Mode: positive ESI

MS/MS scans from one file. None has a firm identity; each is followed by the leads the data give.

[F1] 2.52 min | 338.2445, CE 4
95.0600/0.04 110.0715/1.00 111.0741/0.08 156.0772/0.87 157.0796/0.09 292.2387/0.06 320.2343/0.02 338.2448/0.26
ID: [M+H]+ of C18H31N3O3; a weak lead is 2-(dodecanoylamino)-3-(1H-imidazol-5-yl)propanoic acid, CCCCCCCCCCCC(=O)NC(Cc1cnc[nH]1)C(=O)O or something close to it. Class: Carboxylic acids and derivatives.
Structure candidates for C18H31N3O3 [M+H]+, most likely first: 61% 2-(dodecanoylamino)-3-(1H-imidazol-5-yl)propanoic acid, CCCCCCCCCCCC(=O)NC(Cc1cnc[nH]1)C(=O)O | 39% none of these
Peak assignments: m/z 95.0600 C5H7N2+ | m/z 110.0715 C5H8N3+ | m/z 156.0772 C6H10N3O2+ (C12H22O lost) | m/z 292.2387 C17H30N3O+ (CH2O2 lost) | m/z 338.2448 precursor

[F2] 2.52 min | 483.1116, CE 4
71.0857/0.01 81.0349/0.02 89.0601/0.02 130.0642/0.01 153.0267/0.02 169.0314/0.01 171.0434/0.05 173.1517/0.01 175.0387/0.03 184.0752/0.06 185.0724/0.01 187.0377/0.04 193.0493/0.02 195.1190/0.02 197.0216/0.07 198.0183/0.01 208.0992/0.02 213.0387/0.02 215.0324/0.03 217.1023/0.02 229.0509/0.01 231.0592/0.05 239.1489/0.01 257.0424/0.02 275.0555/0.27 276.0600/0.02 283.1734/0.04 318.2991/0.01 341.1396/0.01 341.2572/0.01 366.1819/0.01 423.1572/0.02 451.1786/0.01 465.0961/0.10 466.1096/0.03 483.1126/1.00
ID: Likely formula C19H24O13 ([M+Na]+, ion C19H24NaO13+). This ion alone may not settle the call.
Peak assignments: m/z 71.0857 C5H11+ | m/z 89.0601 C4H9O2+ | m/z 175.0387 C10H7O3+ | m/z 187.0377 C9H8NaO3+ | m/z 193.0493 C10H9O4+ | m/z 197.0216 C10H6NaO3+ | m/z 215.0324 C10H8NaO4+ | m/z 217.1023 C17H13+ | m/z 229.0509 C13H9O4+ | m/z 257.0424 C12H10NaO5+ | m/z 275.0555 C14H11O6+ | m/z 466.1096 C19H23NaO12+• | m/z 483.1126 precursor

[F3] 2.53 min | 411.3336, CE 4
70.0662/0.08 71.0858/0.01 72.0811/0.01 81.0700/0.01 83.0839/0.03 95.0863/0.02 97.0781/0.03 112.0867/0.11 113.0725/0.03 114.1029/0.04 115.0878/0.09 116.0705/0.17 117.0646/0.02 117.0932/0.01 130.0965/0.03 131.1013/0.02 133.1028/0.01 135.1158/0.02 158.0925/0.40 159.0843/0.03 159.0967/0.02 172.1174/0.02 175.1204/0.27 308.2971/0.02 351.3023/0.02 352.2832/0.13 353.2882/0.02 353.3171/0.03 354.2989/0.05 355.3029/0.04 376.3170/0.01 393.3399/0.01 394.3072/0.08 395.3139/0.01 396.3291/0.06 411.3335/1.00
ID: Tentatively the lipid FA 16:1 amide of arginine (C22H42N4O3, [M+H]+).
Peak assignments: m/z 70.0662 C4H8N+ | m/z 95.0863 C7H11+ | m/z 112.0867 C5H10N3+ | m/z 114.1029 C5H12N3+ | m/z 115.0878 C5H11N2O+ | m/z 116.0705 C5H10NO2+ | m/z 158.0925 C6H12N3O2+ | m/z 351.3023 C21H39N2O2+ (CH4N2O lost) | m/z 352.2832 C19H36N4O2+• | m/z 353.3171 C21H41N2O2+ (CH2N2O lost) | m/z 394.3072 C22H40N3O3+ (NH3 lost) | m/z 411.3335 precursor
